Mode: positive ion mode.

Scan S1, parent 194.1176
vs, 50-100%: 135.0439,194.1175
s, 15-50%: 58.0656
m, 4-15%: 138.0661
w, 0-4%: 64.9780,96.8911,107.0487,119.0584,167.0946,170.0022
Tentatively (4-carboxyphenyl)methyl-trimethylazanium, C[N+](C)(C)Cc1ccc(C(=O)O)cc1 or a related isomer (C11H16NO2, [M]+). Eluted at 0.0 min.
Possible structures for C11H16NO2 [M]+ (probability): (4-carboxyphenyl)methyl-trimethylazanium, C[N+](C)(C)Cc1ccc(C(=O)O)cc1, p=35%; (3-carboxyphenyl)methyl-trimethylazanium, C[N+](C)(C)Cc1cccc(C(=O)O)c1, p=6%; not listed, p=59%
Peak formulas, by exact mass: 194.1175 C11H16NO2+ precursor; 135.0439 C8H7O2+; 107.0487 C7H7O+; 58.0656 C3H8N+

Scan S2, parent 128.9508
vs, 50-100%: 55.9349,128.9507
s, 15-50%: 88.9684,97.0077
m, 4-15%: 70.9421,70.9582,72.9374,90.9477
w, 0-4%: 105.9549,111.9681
Reads as inorganic or metal-containing ion. Eluted at 0.0 min.

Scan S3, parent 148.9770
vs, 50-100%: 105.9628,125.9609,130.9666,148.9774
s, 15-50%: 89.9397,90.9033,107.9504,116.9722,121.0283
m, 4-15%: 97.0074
Reads as inorganic or metal-containing ion. Eluted at 0.2 min.

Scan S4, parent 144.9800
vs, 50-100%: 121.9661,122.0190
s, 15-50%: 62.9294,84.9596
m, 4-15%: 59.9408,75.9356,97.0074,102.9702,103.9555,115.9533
Reads as inorganic or metal-containing ion. Eluted at 0.2 min.

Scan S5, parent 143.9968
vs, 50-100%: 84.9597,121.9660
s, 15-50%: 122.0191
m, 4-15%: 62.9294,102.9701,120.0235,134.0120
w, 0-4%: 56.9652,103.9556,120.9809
Reads as inorganic or metal-containing ion. Eluted at 0.3 min.

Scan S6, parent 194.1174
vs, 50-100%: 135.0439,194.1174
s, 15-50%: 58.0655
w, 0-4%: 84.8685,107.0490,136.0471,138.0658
Tentatively (4-carboxyphenyl)methyl-trimethylazanium, C[N+](C)(C)Cc1ccc(C(=O)O)cc1 or a related isomer (C11H16NO2, [M]+). Eluted at 0.5 min.
Possible structures for C11H16NO2 [M]+ (probability): (4-carboxyphenyl)methyl-trimethylazanium, C[N+](C)(C)Cc1ccc(C(=O)O)cc1, p=35%; (3-carboxyphenyl)methyl-trimethylazanium, C[N+](C)(C)Cc1cccc(C(=O)O)c1, p=6%; not listed, p=59%
Peak formulas, by exact mass: 194.1174 C11H16NO2+ precursor; 135.0439 C8H7O2+; 58.0655 C3H8N+

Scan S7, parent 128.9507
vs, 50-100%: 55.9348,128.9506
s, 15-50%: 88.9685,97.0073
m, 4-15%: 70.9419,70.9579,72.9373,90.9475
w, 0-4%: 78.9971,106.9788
Reads as inorganic or metal-containing ion. Eluted at 0.6 min.

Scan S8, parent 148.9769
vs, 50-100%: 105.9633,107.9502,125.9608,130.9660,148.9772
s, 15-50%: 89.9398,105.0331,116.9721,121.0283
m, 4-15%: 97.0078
Reads as inorganic or metal-containing ion. Eluted at 0.7 min.

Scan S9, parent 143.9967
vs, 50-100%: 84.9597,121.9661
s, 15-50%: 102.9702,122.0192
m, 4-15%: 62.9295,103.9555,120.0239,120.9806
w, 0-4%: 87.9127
Reads as inorganic or metal-containing ion. Eluted at 0.9 min.

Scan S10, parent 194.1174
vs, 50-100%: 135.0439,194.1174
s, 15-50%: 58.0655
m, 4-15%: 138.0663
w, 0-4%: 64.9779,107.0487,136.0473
Tentatively (4-carboxyphenyl)methyl-trimethylazanium, C[N+](C)(C)Cc1ccc(C(=O)O)cc1 or a related isomer (C11H16NO2, [M]+). Eluted at 1.1 min.
Possible structures for C11H16NO2 [M]+ (probability): (4-carboxyphenyl)methyl-trimethylazanium, C[N+](C)(C)Cc1ccc(C(=O)O)cc1, p=35%; (3-carboxyphenyl)methyl-trimethylazanium, C[N+](C)(C)Cc1cccc(C(=O)O)c1, p=6%; not listed, p=59%
Peak formulas, by exact mass: 194.1174 C11H16NO2+ precursor; 135.0439 C8H7O2+; 58.0655 C3H8N+

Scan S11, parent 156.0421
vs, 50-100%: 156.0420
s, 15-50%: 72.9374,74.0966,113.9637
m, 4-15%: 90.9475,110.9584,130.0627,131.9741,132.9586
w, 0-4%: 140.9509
No confident match or formula. Eluted at 1.1 min.

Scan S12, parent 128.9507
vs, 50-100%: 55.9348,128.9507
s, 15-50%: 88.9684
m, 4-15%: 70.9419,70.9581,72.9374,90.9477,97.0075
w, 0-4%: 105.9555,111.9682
Reads as inorganic or metal-containing ion. Eluted at 1.1 min.

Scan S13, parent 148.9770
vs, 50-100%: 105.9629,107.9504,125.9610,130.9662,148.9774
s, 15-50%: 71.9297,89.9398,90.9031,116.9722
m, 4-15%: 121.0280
Reads as inorganic or metal-containing ion. Eluted at 1.3 min.

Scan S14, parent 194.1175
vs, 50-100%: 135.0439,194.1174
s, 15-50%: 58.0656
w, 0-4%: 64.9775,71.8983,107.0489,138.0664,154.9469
Tentatively (4-carboxyphenyl)methyl-trimethylazanium, C[N+](C)(C)Cc1ccc(C(=O)O)cc1 or a related isomer (C11H16NO2, [M]+). Eluted at 1.6 min.
Possible structures for C11H16NO2 [M]+ (probability): (4-carboxyphenyl)methyl-trimethylazanium, C[N+](C)(C)Cc1ccc(C(=O)O)cc1, p=35%; (3-carboxyphenyl)methyl-trimethylazanium, C[N+](C)(C)Cc1cccc(C(=O)O)c1, p=6%; not listed, p=59%
Peak formulas, by exact mass: 194.1174 C11H16NO2+ precursor; 135.0439 C8H7O2+; 107.0489 C7H7O+; 58.0656 C3H8N+

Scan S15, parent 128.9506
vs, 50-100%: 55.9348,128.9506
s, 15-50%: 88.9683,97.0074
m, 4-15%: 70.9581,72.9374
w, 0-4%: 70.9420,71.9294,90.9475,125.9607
Reads as inorganic or metal-containing ion. Eluted at 1.6 min.

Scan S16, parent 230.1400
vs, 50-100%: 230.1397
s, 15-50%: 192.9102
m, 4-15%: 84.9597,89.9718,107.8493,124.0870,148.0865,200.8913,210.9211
No confident match or formula. Eluted at 1.8 min.

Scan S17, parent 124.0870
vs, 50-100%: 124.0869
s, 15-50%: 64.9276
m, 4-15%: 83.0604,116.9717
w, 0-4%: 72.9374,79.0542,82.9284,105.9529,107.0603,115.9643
Best ion formula, uncertain: C6H10N3+. Eluted at 1.9 min.

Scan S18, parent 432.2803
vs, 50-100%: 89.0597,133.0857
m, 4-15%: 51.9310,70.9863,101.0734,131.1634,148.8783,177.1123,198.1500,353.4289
[M+NH4]+ of C18H38O10, probably Nonaethylene glycol, OCCOCCOCCOCCOCCOCCOCCOCCOCCO. Eluted at 1.9 min.
Possible structures for C18H38O10 [M+NH4]+ (probability): Nonaethylene glycol, OCCOCCOCCOCCOCCOCCOCCOCCOCCO, p=84%; not listed, p=16%
Peak formulas, by exact mass: 177.1123 C8H17O4+ (piece *CCOCCOCCOCCO); 133.0857 C6H13O3+ (piece *CCOCCOCCO); 89.0597 C4H9O2+ (piece *CCOCCO)

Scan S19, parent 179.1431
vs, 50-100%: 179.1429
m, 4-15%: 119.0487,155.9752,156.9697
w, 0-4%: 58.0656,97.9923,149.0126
Best ion formula, uncertain: C12H19O+. A better scan would help confirm this. Eluted at 1.9 min.

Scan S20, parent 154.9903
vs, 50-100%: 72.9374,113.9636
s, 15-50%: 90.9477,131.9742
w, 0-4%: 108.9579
Reads as inorganic or metal-containing ion. Eluted at 2.0 min.

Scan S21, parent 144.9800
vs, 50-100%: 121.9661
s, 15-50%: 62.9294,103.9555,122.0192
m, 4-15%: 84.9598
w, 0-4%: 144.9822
Reads as inorganic or metal-containing ion. Eluted at 2.0 min.

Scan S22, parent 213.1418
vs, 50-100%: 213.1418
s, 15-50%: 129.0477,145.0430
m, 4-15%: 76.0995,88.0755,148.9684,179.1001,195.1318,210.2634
Neutral losses: H2O to 195.1318. Eluted at 2.0 min.

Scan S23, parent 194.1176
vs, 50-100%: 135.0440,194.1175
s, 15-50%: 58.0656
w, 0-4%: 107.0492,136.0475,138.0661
Tentatively (4-carboxyphenyl)methyl-trimethylazanium, C[N+](C)(C)Cc1ccc(C(=O)O)cc1 or a related isomer (C11H16NO2, [M]+). Eluted at 2.1 min.
Possible structures for C11H16NO2 [M]+ (probability): (4-carboxyphenyl)methyl-trimethylazanium, C[N+](C)(C)Cc1ccc(C(=O)O)cc1, p=35%; (3-carboxyphenyl)methyl-trimethylazanium, C[N+](C)(C)Cc1cccc(C(=O)O)c1, p=6%; not listed, p=59%
Peak formulas, by exact mass: 194.1175 C11H16NO2+ precursor; 135.0440 C8H7O2+; 58.0656 C3H8N+

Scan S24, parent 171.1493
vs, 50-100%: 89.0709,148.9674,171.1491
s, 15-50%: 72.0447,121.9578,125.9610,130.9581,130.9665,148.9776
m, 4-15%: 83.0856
Likely formula C9H18N2O ([M+H]+, ion C9H19N2O+). Much of the strong signal is not assigned to this ion. Eluted at 2.1 min.

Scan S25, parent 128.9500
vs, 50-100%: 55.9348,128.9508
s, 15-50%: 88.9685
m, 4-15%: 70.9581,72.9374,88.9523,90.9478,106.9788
Reads as inorganic or metal-containing ion. Eluted at 2.1 min.

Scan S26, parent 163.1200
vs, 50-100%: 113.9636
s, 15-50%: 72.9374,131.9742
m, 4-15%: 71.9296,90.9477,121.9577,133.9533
Reads as inorganic or metal-containing ion. Eluted at 2.2 min.

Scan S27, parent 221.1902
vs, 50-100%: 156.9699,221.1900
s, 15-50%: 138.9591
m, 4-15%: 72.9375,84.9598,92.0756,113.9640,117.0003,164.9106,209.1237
Reads as inorganic or metal-containing ion. Eluted at 2.2 min.

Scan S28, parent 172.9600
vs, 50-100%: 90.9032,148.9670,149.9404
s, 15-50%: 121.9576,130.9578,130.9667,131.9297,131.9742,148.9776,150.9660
Reads as inorganic or metal-containing ion. Eluted at 2.2 min.

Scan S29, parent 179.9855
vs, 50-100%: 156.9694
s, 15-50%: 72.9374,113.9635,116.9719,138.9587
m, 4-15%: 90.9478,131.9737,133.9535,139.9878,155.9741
Probably not a sample metabolite as such: iron adduct ion, FeC5H6N3O+. Eluted at 2.2 min.

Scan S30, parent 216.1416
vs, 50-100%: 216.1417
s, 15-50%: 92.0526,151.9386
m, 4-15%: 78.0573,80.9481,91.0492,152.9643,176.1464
Best ion formula, uncertain: C11H22NOS+. A better scan would help confirm this. Eluted at 2.2 min.

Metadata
MS platform: Q Exactive
Run type: blank
Method: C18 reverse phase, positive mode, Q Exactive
Title: ONR Primary - Stool
Repository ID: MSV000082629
